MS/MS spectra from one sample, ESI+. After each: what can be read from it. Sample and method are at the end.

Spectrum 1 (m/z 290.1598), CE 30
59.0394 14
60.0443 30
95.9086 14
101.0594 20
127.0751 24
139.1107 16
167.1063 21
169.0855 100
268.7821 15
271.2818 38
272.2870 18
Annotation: Ion formula probably C13H24NO6+. Retention time: 140 s.
Peaks:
  60.0443 = C2H6NO+
  101.0594 = C5H9O2+
  127.0751 = C7H11O2+
  139.1107 = C9H15O+
  167.1063 = C10H15O2+
  169.0855 = C9H13O3+

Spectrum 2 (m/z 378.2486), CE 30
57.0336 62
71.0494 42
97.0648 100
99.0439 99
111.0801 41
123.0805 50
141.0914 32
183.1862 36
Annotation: Ion C18H36NO7+, likely [M+NH4]+ of C18H32O7; structure open. The spectrum may be mixed. Retention time: 140 s.
Peaks:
  57.0336 = C3H5O+
  71.0494 = C4H7O+
  97.0648 = C6H9O+
  99.0439 = C5H7O2+
  111.0801 = C7H11O+
  123.0805 = C8H11O+
  141.0914 = C8H13O2+

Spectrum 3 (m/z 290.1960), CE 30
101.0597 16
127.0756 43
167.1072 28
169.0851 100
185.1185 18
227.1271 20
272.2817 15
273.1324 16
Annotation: Ion C14H28NO5+, likely [M+NH4]+ of C14H24O5; structure open. Some main peaks are unassigned, so the spectrum may be mixed. The spectrum may be mixed. Retention time: 139 s.

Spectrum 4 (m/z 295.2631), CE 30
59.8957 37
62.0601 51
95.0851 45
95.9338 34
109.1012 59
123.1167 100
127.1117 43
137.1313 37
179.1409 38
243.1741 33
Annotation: Ion formula probably C19H35O2+. The spectrum may be mixed. Retention time: 140 s.
Peaks:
  95.0851 = C7H11+
  109.1012 = C8H13+
  123.1167 = C9H15+
  127.1117 = C8H15O+
  137.1313 = C10H17+

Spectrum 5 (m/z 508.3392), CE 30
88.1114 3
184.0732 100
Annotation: Probably LPC 17:1, C25H50NO7P, as [M+H]+. Retention time: 140 s.
Peaks:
  184.0732 = C5H15NO4P+

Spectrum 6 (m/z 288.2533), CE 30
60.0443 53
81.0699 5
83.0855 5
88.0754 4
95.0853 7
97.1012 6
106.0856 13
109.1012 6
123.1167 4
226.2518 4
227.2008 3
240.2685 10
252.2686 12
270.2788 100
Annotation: Ion formula C16H34NO3+; adduct and structure open. Some main peaks are unassigned, so the spectrum may be mixed. The spectrum may be mixed. Retention time: 139 s.

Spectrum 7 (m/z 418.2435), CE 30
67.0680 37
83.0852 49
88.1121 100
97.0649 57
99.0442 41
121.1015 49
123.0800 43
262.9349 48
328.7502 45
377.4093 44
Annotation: Ion formula probably C20H36NO8+. This scan alone may not settle the call. The spectrum may be mixed. Retention time: 140 s.
Peaks:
  83.0852 = C6H11+
  88.1121 = C5H14N+
  97.0649 = C6H9O+
  99.0442 = C5H7O2+
  121.1015 = C9H13+
  123.0800 = C8H11O+

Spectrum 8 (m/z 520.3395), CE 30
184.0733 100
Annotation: Probably LPC 18:2, C26H50NO7P, as [M+H]+. Retention time: 140 s.
Peaks:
  184.0733 = C5H15NO4P+

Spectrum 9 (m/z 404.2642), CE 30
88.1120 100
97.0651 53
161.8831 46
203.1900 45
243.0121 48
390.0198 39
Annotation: Ion formula probably C20H38NO7+. This scan alone may not settle the call. Some main peaks are unassigned, so the spectrum may be mixed. Retention time: 140 s.

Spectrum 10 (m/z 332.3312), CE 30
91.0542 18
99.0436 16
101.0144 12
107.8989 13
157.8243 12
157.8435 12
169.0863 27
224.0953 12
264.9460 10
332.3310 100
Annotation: Ion formula C23H42N+; adduct and structure open. This scan alone may not settle the call. The spectrum may be mixed. Retention time: 140 s.

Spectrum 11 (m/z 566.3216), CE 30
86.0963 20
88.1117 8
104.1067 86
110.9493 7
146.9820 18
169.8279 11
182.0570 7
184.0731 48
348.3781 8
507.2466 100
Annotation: Probably LPC 20:4, C28H50NO7P, as [M+Na]+. Retention time: 140 s.
Peaks:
  86.0963 = C5H12N+
  88.1117 = C5H14N+
  104.1067 = C5H14NO+
  146.9820 = C2H5NaO4P+
  507.2466 = C25H41NaO7P+

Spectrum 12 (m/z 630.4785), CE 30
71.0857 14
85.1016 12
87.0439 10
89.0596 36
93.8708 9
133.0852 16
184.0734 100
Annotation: Fragments with one fitting formula: 89.0596 C4H9O2+, 87.0439 C4H7O2+, 71.0857 C5H11+. No formula scored well. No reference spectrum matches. Retention time: 139 s.

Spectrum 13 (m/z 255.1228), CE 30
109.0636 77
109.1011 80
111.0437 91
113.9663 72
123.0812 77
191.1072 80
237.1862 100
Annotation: Ion formula probably C13H19O5+. This scan alone may not settle the call. The spectrum may be mixed. Retention time: 139 s.
Peaks:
  109.0636 = C7H9O+
  109.1011 = C8H13+
  111.0437 = C6H7O2+
  123.0812 = C8H11O+
  191.1072 = C12H15O2+

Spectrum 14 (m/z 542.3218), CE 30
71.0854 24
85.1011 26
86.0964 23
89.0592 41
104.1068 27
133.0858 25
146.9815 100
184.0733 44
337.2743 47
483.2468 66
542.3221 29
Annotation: Ion C26H50NNaO7P+, likely [M+Na]+ of C26H50NO7P; structure open. Likely class: Glycerophospholipids. The spectrum may be mixed. Retention time: 140 s.
Peaks:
  71.0854 = C5H11+
  85.1011 = C6H13+
  86.0964 = C5H12N+
  104.1068 = C5H14NO+
  146.9815 = C2H5NaO4P+
  483.2468 = C23H41NaO7P+
  542.3221 = precursor

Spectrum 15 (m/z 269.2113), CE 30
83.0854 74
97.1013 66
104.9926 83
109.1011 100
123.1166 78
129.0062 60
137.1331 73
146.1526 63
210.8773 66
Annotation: Ion formula C16H29O3+; adduct and structure open. This scan alone may not settle the call. The spectrum may be mixed. Retention time: 139 s.
Peaks:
  83.0854 = C6H11+
  97.1013 = C7H13+
  109.1011 = C8H13+
  123.1166 = C9H15+
  137.1331 = C10H17+

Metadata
Species: Caenorhabditis elegans
Mass spectrometer: Thermo Orbitrap ID-X Tribrid
This injection: method: positive mode lipidomics, C18; time: day 1 adult; genotype: wild type; medium: NGM plates with OP50, 51 mM NaCl; material: whole worms (day 1 adults); sample source: C.Elegans tissue
Data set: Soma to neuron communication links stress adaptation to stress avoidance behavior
